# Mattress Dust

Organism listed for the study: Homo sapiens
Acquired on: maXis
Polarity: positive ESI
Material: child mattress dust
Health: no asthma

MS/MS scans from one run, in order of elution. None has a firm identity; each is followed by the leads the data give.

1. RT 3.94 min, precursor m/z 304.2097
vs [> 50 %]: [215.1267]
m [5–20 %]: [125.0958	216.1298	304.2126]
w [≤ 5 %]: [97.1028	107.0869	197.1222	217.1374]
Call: Ion C15H30NO5+, likely [M]+ of C15H30NO5; structure open. (p = 0.79).
Peak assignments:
- 304.2126 C15H30NO5+ (precursor)
- 215.1267 C11H19O4+ (loss of C4H11NO)
- 125.0958 C8H13O+ (loss of C7H17NO4)
Chance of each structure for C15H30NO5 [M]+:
- C[N+](C)(CCO)CCOC(=O)CCCCCCCC(=O)O (in silico) 0.18
- other 0.82

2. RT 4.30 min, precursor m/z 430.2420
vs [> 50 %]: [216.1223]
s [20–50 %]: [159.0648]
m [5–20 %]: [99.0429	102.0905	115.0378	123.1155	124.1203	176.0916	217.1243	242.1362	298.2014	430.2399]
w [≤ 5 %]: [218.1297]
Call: [M+H]+ of C21H35NO8, probably COC(=O)CCC(=O)OCCN1C(C)(C)CC(OC(=O)CCC(=O)OC)CC1(C)C. Class: Carboxylic acids and derivatives. (p = 0.78).
Peak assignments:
- 430.2399 C21H36NO8+ (precursor)
- 298.2014 C16H28NO4+ (loss of C5H8O4)
- 242.1362 C12H20NO4+ (loss of C9H16O4)
- 216.1223 C10H18NO4+
- 176.0916 C7H14NO4+
- 159.0648 C7H11O4+ (piece *CCOC(=O)CCC(=O)OC)
- 123.1155 C9H15+
- 115.0378 C5H7O3+ (piece *C(=O)CCC(=O)OC)
- 102.0905 C5H12NO+
- 99.0429 C5H7O2+
Chance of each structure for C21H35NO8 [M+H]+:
- COC(=O)CCC(=O)OCCN1C(C)(C)CC(OC(=O)CCC(=O)OC)CC1(C)C 0.78
- other 0.22

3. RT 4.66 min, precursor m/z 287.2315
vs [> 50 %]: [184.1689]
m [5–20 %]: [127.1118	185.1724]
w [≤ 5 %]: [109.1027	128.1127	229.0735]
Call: [M+H]+ of C15H30N2O3, probably carboxymethyl-dimethyl-[3-(octanoylamino)propyl]azanium, CCCCCCCC(=O)NCCC[N+](C)(C)CC(=O)[O-]. (p = 0.82).
Peak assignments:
- 184.1689 C11H22NO+ (piece *CCCNC(=O)CCCCCCC)
- 127.1118 C8H15O+ (piece *C(=O)CCCCCCC)
Chance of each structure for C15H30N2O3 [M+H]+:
- carboxymethyl-dimethyl-[3-(octanoylamino)propyl]azanium, CCCCCCCC(=O)NCCC[N+](C)(C)CC(=O)[O-] 0.82
- other 0.18

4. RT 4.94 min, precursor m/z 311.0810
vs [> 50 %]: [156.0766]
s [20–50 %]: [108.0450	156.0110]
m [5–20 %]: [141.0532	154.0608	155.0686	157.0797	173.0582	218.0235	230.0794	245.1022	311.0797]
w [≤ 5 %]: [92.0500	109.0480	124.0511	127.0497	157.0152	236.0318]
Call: [M+H]+ of C12H14N4O4S, probably Sulfadimethoxine, COc1cc(NS(=O)(=O)c2ccc(N)cc2)nc(OC)n1. Class: Benzene and substituted derivatives. (p = 0.78).
Peak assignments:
- 311.0797 C12H15N4O4S+ (precursor)
- 245.1022 C12H13N4O2+ (loss of H2O2S)
- 218.0235 C6H8N3O4S+ (piece *S(=O)(=O)Nc1cc(OC)nc(OC)n1)
- 156.0766 C6H10N3O2+ (piece *Nc1cc(OC)nc(OC)n1)
- 156.0110 C6H6NO2S+ (piece *S(=O)(=O)c1ccc(N)cc1)
- 154.0608 C6H8N3O2+ (piece *Nc1cc(OC)nc(OC)n1)
- 108.0450 C6H6NO+
- 92.0500 C6H6N+ (piece *c1ccc(N)cc1)
Chance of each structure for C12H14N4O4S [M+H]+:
- Sulfadimethoxine, COc1cc(NS(=O)(=O)c2ccc(N)cc2)nc(OC)n1 0.78
- sulphamoprine, COc1cc(OC)nc(NS(=O)(=O)c2ccc(N)cc2)n1 0.09
- Sulfadoxine, COc1ncnc(NS(=O)(=O)c2ccc(N)cc2)c1OC 0.05
- other 0.08

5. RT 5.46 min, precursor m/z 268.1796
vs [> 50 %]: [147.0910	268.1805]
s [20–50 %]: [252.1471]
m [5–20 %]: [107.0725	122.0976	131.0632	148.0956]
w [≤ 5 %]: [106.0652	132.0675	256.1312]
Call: [M+H]+ of C17H21N3, probably Auramine, CN(C)c1ccc(C(N)=C2C=CC(=[N+](C)C)C=C2)cc1. (p = 0.71).
Peak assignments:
- 268.1805 C17H22N3+ (precursor)
- 252.1471 C16H18N3+ (loss of CH4)
- 147.0910 C9H11N2+ (loss of C8H11N)
- 122.0976 C8H12N+ (piece *c1ccc(N(C)C)cc1)
- 106.0652 C7H8N+ (loss of C10H14N2)
Chance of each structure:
- Auramine, CN(C)c1ccc(C(N)=C2C=CC(=[N+](C)C)C=C2)cc1 as [M+H]+ 0.71
- CNc1ccc(C(=N)c2ccc(NC)c(C)c2)cc1C as [M+H]+ 0.21
- other 0.08

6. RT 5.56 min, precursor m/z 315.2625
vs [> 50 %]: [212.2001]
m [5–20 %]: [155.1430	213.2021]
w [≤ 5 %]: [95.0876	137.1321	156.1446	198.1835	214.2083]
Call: [M+H]+ of C17H34N2O3; best candidate, uncertain: 2-[3-(decanoylamino)propyl-dimethylazaniumyl]acetate, CCCCCCCCCC(=O)NCCC[N+](C)(C)CC(=O)[O-]. (p = 0.54).
Peak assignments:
- 212.2001 C13H26NO+ (loss of C4H9NO2)
- 155.1430 C10H19O+ (loss of C7H16N2O2)
Chance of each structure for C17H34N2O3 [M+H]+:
- 2-[3-(decanoylamino)propyl-dimethylazaniumyl]acetate, CCCCCCCCCC(=O)NCCC[N+](C)(C)CC(=O)[O-] 0.54
- other 0.46

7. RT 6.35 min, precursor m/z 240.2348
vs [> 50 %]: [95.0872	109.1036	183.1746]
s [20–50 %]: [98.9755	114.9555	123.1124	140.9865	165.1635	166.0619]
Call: Tentative composition C15H30NO+. A better scan would help confirm this. (p = 0.84).
Peak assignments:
- 183.1746 C12H23O+ (loss of C3H7N)
- 165.1635 C12H21+ (loss of C3H9NO)
- 95.0872 C7H11+ (loss of C8H19NO)

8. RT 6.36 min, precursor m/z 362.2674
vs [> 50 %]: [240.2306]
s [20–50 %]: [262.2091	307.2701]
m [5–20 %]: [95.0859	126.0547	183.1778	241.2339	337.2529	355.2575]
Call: Tentative composition C20H37NNaO3+. This ion alone may not settle the call. (p = 0.88).
Peak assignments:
- 240.2306 C15H30NO+ (loss of C5H7NaO2)
- 126.0547 C6H8NO2+
- 95.0859 C7H11+

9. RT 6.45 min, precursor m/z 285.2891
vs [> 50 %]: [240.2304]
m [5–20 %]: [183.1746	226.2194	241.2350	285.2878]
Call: Likely N-[3-(Dimethylamino)propyl]dodecanamide, CCCCCCCCCCCC(=O)NCCCN(C)C or a close isomer (C17H36N2O, [M+H]+). Class: Fatty Acyls. (p = 0.90).
Peak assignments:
- 285.2878 C17H37N2O+ (precursor)
- 240.2304 C15H30NO+ (loss of C2H7N)
- 183.1746 C12H23O+ (loss of C5H14N2)
Chance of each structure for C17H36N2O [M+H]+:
- N-[3-(Dimethylamino)propyl]dodecanamide, CCCCCCCCCCCC(=O)NCCCN(C)C 0.90
- other 0.10

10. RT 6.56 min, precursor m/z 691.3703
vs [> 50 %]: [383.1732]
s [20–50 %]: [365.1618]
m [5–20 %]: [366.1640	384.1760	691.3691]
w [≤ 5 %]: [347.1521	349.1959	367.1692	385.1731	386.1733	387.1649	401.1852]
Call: Tentative formulas, best first: C37H55O12+ 0.14. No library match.

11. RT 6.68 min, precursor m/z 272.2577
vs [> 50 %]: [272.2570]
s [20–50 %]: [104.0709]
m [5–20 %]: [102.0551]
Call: Ion formula C16H34NO2+; adduct and structure open. (p = 1.00).
Peak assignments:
- 272.2570 C16H34NO2+ (precursor)
- 104.0709 C4H10NO2+ (loss of C12H24)
- 102.0551 C4H8NO2+ (loss of C12H26)
Chance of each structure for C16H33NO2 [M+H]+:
- 2-(Dodecyldimethylammonio)acetate, CCCCCCCCCCCC[N+](C)(C)CC(=O)[O-] 0.30
- other 0.70

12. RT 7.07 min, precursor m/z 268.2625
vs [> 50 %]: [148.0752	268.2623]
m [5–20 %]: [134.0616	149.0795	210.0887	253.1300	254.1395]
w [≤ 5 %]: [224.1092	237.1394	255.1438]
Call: Tentative composition C17H34NO+. A better scan would help confirm this. Some main peaks are unassigned, so the spectrum may be mixed.

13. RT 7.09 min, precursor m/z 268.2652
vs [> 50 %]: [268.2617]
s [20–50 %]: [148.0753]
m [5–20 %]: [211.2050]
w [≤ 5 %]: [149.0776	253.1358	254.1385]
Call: Tentative composition C17H34NO+. A better scan would help confirm this.

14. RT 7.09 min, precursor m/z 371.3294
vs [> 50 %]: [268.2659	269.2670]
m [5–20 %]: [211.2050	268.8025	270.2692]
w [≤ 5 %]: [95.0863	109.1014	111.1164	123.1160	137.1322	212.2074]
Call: Tentative composition C21H43N2O3+. (p = 0.77).
Peak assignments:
- 268.2659 C17H34NO+ (loss of C4H9NO2)
- 211.2050 C14H27O+ (loss of C7H16N2O2)

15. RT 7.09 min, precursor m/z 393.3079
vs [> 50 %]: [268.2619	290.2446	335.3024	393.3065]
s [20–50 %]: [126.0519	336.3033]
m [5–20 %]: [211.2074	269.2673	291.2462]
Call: Likely Myristamidopropyl betaine, CCCCCCCCCCCCCC(=O)NCCC[N+](C)(C)CC(=O)[O-] or a close isomer (C21H42N2O3, [M+Na]+). Class: Carboxylic acids and derivatives. (p = 0.72).
Peak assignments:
- 393.3065 C21H42N2NaO3+ (precursor)
- 268.2619 C17H34NO+ (loss of C4H8NNaO2)
- 211.2074 C14H27O+ (loss of C7H15N2NaO2)
- 126.0519 C4H9NNaO2+
Chance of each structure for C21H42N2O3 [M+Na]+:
- Myristamidopropyl betaine, CCCCCCCCCCCCCC(=O)NCCC[N+](C)(C)CC(=O)[O-] 0.72
- other 0.28

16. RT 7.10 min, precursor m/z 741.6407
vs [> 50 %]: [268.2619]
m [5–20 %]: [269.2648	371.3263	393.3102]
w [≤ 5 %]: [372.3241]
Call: Tentative composition C42H85N4O6+. (p = 0.81).
Peak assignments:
- 268.2619 C17H34NO+
Chance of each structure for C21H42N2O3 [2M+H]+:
- Myristamidopropyl betaine, CCCCCCCCCCCCCC(=O)NCCC[N+](C)(C)CC(=O)[O-] 0.30
- other 0.70

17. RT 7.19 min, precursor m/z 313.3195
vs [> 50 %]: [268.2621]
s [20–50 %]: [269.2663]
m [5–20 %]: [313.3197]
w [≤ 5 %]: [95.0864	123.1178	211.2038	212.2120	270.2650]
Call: Likely N-[3-(dimethylamino)propyl]tetradecanamide, CCCCCCCCCCCCCC(=O)NCCCN(C)C or a close isomer (C19H40N2O, [M+H]+). Class: Fatty Acyls. (p = 0.81).
Peak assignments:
- 313.3197 C19H41N2O+ (precursor)
- 268.2621 C17H34NO+ (loss of C2H7N)
- 95.0864 C7H11+
Chance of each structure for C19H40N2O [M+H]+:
- N-[3-(dimethylamino)propyl]tetradecanamide, CCCCCCCCCCCCCC(=O)NCCCN(C)C 0.81
- other 0.19

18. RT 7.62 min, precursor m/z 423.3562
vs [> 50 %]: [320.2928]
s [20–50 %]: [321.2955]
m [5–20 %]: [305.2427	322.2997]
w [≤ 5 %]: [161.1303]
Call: [M+H]+ of C25H46N2O3; a weak lead is CCCCCC=CCC=CCCCCCCCC(=O)NCCC[N+](C)(C)CC(=O)[O-] or something close to it. (p = 0.55).
Peak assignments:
- 320.2928 C21H38NO+ (loss of C4H9NO2)
Chance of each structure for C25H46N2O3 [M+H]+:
- CCCCCC=CCC=CCCCCCCCC(=O)NCCC[N+](C)(C)CC(=O)[O-] 0.55
- other 0.45

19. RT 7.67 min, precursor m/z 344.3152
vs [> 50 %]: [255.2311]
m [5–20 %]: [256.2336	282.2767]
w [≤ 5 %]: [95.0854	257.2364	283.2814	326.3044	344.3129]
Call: Tentative composition C20H42NO3+. (p = 0.74).
Peak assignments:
- 344.3129 C20H42NO3+ (precursor)
- 282.2767 C18H36NO+ (loss of C2H6O2)
- 255.2311 C16H31O2+ (loss of C4H11NO)

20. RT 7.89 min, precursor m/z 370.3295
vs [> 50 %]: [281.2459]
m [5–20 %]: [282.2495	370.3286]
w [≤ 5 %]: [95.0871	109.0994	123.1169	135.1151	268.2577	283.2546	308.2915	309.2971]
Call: Ion C22H44NO3+, likely [M]+ of C22H44NO3; structure open. (p = 0.80).
Peak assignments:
- 370.3286 C22H44NO3+ (precursor)
- 281.2459 C18H33O2+ (loss of C4H11NO)
Chance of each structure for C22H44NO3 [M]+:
- CCCCCCC=CCCCCCCCC(=O)OCC[N+](C)(C)CCO (in silico) 0.19
- other 0.81

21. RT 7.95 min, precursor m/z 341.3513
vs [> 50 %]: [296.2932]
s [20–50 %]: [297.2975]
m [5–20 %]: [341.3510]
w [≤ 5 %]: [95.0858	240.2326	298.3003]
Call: Likely N-[3-(dimethylamino)propyl]hexadecanamide, CCCCCCCCCCCCCCCC(=O)NCCCN(C)C or a close isomer (C21H44N2O, [M+H]+). Class: Fatty Acyls. (p = 0.71).
Peak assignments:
- 341.3510 C21H45N2O+ (precursor)
- 296.2932 C19H38NO+ (loss of C2H7N)
Chance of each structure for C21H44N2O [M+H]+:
- N-[3-(dimethylamino)propyl]hexadecanamide, CCCCCCCCCCCCCCCC(=O)NCCCN(C)C 0.71
- other 0.29

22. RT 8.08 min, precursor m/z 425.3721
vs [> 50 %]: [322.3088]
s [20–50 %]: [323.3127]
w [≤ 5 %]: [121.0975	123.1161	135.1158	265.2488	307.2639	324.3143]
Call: [M+H]+ of C25H48N2O3; a weak lead is CCCCCCCCC=CCCCCCCCC(=O)NCCC[N+](C)(C)CC(=O)[O-] or something close to it. (p = 0.69).
Peak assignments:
- 322.3088 C21H40NO+ (loss of C4H9NO2)
Chance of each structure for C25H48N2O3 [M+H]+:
- CCCCCCCCC=CCCCCCCCC(=O)NCCC[N+](C)(C)CC(=O)[O-] 0.69
- other 0.31

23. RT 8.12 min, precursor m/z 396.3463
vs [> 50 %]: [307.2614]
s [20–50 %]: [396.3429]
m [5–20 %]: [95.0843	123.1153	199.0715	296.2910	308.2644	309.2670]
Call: Ion C24H46NO3+, likely [M]+ of C24H46NO3; structure open. Class: Fatty Acyls. (p = 0.82).
Peak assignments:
- 396.3429 C24H46NO3+ (precursor)
- 307.2614 C20H35O2+ (loss of C4H11NO)
- 123.1153 C9H15+
- 95.0843 C7H11+
Chance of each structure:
- CCCCCC=CCC=CCCCCCCCC(=O)OCC[N+](C)(C)CCO as [M]+ (in silico) 0.15
- CCCCCC=CCC=CCCCCCCCC(=O)OCCN(C)CCOC as [M+H]+ 0.03
- other 0.82

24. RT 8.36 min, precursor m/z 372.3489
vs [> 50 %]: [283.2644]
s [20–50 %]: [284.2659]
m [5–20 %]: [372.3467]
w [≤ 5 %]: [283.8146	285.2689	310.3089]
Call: [M]+ of C22H46NO3; a weak lead is 2-hexadecanoyloxyethyl-(2-hydroxyethyl)-dimethylazanium, CCCCCCCCCCCCCCCC(=O)OCC[N+](C)(C)CCO or something close to it. Class: Organonitrogen compounds. (p = 0.63).
Peak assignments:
- 372.3467 C22H46NO3+ (precursor)
- 283.2644 C18H35O2+ (loss of C4H11NO)
Chance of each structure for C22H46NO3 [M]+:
- 2-hexadecanoyloxyethyl-(2-hydroxyethyl)-dimethylazanium, CCCCCCCCCCCCCCCC(=O)OCC[N+](C)(C)CCO 0.63
- other 0.37

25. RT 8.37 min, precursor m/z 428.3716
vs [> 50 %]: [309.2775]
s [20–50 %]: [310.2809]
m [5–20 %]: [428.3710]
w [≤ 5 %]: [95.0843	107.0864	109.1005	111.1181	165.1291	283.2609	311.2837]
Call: Ion C25H50NO4+, likely [M]+ of C25H50NO4; structure open. (p = 0.84).
Peak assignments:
- 428.3710 C25H50NO4+ (precursor)
- 309.2775 C20H37O2+ (loss of C5H13NO2)
Chance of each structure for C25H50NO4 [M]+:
- CCCCCCCCC=CCCCCCCCC(=O)OCC[N+](C)(CCO)CCO 0.38
- other 0.62
